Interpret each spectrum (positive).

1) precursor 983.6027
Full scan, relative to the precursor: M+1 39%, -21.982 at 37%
86.097 -> 195 [C5H12N+],
89.060 -> 156,
91.952 -> 370,
104.107 -> 1000 [C5H14NO+],
104.135 -> 74,
133.086 -> 91,
142.018 -> 73,
146.982 -> 448,
311.259 -> 173 [C19H35O3+],
431.219 -> 665,
457.234 -> 586,
490.292 -> 322,
516.309 -> 435,
898.180 -> 74
Annotation: Best ion formula, uncertain: C48H93N2O14P2+. Another ion of the same compound would help confirm this. Estimated probability 0.53. tR 2.3 min. CE 27.5.

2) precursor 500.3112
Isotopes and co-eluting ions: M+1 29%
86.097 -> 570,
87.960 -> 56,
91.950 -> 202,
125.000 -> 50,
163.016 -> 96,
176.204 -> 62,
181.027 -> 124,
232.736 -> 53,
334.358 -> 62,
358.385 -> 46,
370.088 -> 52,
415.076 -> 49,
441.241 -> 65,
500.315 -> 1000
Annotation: Precursor loses C3H9N to 441.241, C12H20O10 to 176.204. By mass alone: 86.097 C5H12N+. tR 2.3 min. CE 27.5.

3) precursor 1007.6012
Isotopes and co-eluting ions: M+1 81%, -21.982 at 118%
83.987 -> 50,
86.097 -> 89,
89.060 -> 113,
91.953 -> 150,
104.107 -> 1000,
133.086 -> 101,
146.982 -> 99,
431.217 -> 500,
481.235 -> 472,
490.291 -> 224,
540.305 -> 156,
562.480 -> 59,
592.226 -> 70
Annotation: By mass alone: 104.107 C5H14NO+, 89.060 C4H9O2+, 86.097 C5H12N+. tR 2.3 min. CE 27.5.

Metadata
Acquired on: Thermo Q Exactive Orbitrap
Run type: pooled QC
Sample: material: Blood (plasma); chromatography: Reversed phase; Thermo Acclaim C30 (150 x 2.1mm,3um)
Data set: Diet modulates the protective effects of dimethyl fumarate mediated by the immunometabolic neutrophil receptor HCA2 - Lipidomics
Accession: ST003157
